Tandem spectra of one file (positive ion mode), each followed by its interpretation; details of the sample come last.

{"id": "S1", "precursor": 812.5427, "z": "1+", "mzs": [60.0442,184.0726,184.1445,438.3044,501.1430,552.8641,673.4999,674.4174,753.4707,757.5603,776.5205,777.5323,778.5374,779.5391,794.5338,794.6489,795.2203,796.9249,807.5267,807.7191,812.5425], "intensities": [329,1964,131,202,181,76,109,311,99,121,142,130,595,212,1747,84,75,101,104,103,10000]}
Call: Ion formula probably C44H79NO10P+. Likely class: Glycerophospholipids. This scan alone may not settle the call. Observed at 279 s.
Peak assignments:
  812.5425 precursor
  794.5338 C44H77NO9P+ (loss of H2O)
  776.5205 C44H75NO8P+ (loss of 2 H2O)
  753.4707 C41H70O10P+ (loss of C3H9N)
  674.4174 C35H63O10P+•
  184.0726 C5H15NO4P+
  60.0442 C2H6NO+

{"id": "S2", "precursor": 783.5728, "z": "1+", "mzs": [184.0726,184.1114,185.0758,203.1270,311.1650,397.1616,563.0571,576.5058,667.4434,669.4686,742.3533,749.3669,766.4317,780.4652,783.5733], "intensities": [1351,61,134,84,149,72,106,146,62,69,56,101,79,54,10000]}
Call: Tentatively the lipid PC 36:4 (C44H80NO8P, [M+H]+). The selected precursor is its M+1 isotope peak. Observed at 285 s.

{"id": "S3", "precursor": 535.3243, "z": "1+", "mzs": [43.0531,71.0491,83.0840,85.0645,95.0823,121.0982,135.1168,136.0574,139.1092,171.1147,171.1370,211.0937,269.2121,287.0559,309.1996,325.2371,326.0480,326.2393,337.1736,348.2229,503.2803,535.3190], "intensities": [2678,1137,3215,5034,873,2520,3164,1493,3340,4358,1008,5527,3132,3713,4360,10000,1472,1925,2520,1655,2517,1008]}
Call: Ion formula probably C28H48NaO8+. Observed at 286 s.
Peak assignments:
  535.3190 precursor
  325.2371 C19H33O4+
  269.2121 C16H29O3+
  211.0937 C9H16NaO4+
  171.1370 C10H19O2+
  139.1092 C7H16NaO+
  135.1168 C10H15+
  85.0645 C5H9O+
  71.0491 C4H7O+

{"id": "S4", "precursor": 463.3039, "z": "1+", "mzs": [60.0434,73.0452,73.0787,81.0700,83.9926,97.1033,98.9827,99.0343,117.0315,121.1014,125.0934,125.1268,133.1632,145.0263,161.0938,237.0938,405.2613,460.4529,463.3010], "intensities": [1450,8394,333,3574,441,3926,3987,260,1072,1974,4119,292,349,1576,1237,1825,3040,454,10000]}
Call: Fragments with one fitting formula: 121.1014 C9H13+, 81.0700 C6H9+, 60.0434 C2H6NO+. Observed at 313 s.

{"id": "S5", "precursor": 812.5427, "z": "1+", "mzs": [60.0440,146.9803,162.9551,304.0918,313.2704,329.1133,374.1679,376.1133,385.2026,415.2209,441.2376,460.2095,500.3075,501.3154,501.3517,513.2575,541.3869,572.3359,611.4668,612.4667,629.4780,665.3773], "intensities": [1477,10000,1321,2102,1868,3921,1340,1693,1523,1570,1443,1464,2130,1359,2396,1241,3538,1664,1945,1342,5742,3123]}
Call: Probably PC 34:2;O2, C42H80NO10P, as [M+Na]+. Another ion of the same compound would help confirm this. Observed at 326 s.
Peak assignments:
  513.2575 C24H43NaO8P+
  500.3075 C24H48NNaO6P+
  460.2095 C21H35NO8P+
  304.0918 C10H20NNaO6P+
  146.9803 C3HNO6+•
  60.0440 C2H6NO+

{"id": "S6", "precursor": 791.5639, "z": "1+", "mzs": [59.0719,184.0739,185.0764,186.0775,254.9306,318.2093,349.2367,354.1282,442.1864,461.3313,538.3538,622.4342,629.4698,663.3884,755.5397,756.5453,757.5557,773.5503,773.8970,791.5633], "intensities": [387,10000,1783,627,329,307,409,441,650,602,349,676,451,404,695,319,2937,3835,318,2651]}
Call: Tentatively the lipid PC 34:2;O2 (C42H80NO10P, [M+H]+). The selected precursor is its M+1 isotope peak. Observed at 328 s.

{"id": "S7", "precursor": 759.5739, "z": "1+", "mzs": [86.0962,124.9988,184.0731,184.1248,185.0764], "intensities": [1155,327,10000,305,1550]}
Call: Tentatively the lipid PC 34:2 (C42H80NO8P, [M+H]+). The selected precursor is its M+1 isotope peak. Observed at 369 s.

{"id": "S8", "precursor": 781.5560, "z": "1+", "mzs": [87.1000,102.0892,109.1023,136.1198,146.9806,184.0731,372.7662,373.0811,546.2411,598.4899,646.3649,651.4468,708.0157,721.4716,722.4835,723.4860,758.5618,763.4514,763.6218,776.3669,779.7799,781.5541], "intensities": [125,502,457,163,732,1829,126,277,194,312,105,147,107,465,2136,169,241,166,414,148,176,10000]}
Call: Probably PC 36:5, C44H78NO8P, as [M+H]+. The selected precursor is its M+1 isotope peak. Observed at 372 s.

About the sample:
Organism or sample type: Thapsia garganica
Preparation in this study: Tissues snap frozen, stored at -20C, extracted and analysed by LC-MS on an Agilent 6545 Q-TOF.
Dataset: Thapsia Chemical Defense
Accession: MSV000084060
